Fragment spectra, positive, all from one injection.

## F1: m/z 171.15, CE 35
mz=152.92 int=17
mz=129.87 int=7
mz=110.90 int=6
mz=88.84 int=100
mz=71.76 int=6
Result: Best ion formula, uncertain: C9H19N2O+. This spectrum alone may not be enough to confirm it. Elutes at 43.2 min.

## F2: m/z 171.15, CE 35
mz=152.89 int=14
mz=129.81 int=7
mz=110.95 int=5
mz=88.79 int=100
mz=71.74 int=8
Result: Best ion formula, uncertain: C9H19N2O+. This spectrum alone may not be enough to confirm it. Elutes at 43.0 min.

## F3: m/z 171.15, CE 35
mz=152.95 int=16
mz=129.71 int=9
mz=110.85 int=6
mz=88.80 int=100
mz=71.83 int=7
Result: Best ion formula, uncertain: C9H19N2O+. This spectrum alone may not be enough to confirm it. Elutes at 43.2 min.

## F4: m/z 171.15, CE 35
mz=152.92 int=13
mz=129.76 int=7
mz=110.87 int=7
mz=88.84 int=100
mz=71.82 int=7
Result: Best ion formula, uncertain: C9H19N2O+. This spectrum alone may not be enough to confirm it. Elutes at 43.3 min.

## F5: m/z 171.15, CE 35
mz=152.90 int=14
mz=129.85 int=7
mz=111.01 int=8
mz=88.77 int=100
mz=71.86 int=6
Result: Best ion formula, uncertain: C9H19N2O+. This spectrum alone may not be enough to confirm it. Elutes at 43.3 min.

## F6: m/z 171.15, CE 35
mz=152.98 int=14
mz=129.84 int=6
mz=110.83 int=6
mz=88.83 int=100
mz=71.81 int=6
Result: Best ion formula, uncertain: C9H19N2O+. This spectrum alone may not be enough to confirm it. Elutes at 43.0 min.

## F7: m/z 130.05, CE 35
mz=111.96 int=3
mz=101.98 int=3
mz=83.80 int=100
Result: Best ion formula, uncertain: C5H8NO3+. This spectrum alone may not be enough to confirm it. Elutes at 43.1 min.

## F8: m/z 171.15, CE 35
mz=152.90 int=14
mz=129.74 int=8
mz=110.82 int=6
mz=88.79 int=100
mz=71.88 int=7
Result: Best ion formula, uncertain: C9H19N2O+. This spectrum alone may not be enough to confirm it. Elutes at 43.1 min.

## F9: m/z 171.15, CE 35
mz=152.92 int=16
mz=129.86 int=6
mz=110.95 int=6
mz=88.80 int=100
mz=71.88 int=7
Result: Best ion formula, uncertain: C9H19N2O+. This spectrum alone may not be enough to confirm it. Elutes at 43.2 min.

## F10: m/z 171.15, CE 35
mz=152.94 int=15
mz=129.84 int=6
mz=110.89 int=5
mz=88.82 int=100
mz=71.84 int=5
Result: Best ion formula, uncertain: C9H19N2O+. This spectrum alone may not be enough to confirm it. Elutes at 43.1 min.

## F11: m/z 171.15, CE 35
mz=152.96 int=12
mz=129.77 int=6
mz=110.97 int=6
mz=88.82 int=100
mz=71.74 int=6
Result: Best ion formula, uncertain: C9H19N2O+. This spectrum alone may not be enough to confirm it. Elutes at 43.2 min.

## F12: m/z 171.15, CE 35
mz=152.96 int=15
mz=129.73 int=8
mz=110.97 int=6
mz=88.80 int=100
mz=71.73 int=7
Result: Best ion formula, uncertain: C9H19N2O+. This spectrum alone may not be enough to confirm it. Elutes at 43.0 min.

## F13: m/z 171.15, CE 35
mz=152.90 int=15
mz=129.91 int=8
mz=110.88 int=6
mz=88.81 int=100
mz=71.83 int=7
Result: Best ion formula, uncertain: C9H19N2O+. This spectrum alone may not be enough to confirm it. Elutes at 42.9 min.

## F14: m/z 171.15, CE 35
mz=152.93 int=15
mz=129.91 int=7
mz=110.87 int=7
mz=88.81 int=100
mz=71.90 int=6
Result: Best ion formula, uncertain: C9H19N2O+. This spectrum alone may not be enough to confirm it. Elutes at 43.1 min.

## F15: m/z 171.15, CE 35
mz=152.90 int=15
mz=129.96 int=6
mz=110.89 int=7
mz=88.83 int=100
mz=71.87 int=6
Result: Best ion formula, uncertain: C9H19N2O+. This spectrum alone may not be enough to confirm it. Elutes at 43.3 min.

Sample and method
Study organism: Solanum lycopersicum
Acquired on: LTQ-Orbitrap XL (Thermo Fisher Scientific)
Run details: isolate: KTP001; organism: Solanum lycopersicum; tissue: fruit; dev stage: stage 3 fruit
Dataset: Comparison of tomato fruit metabolites among fruit maturation
